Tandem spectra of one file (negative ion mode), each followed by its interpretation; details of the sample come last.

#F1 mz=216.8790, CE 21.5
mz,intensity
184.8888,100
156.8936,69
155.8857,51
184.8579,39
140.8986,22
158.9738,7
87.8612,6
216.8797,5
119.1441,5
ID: Likely inorganic or metal-containing ion. Estimated probability 0.80. Retention 27.8 min.

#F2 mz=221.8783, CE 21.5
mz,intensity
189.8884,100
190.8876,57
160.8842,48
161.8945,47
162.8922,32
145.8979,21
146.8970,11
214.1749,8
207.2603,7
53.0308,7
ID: Likely inorganic or metal-containing ion. Estimated probability 0.80. Retention 27.8 min.

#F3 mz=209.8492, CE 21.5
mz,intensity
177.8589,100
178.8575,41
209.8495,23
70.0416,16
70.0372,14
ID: Likely inorganic or metal-containing ion. Estimated probability 0.80. Retention 27.8 min.

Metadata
Organism or sample type: Solanum lycopersicum
MS platform: Thermo Q Exactive Plus Orbitrap
Extract: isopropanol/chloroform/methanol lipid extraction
Treatment: control (no waterlogging)
Material: roots
Method: C30 reversed phase, negative mode
Strain: Moneymaker
Dataset: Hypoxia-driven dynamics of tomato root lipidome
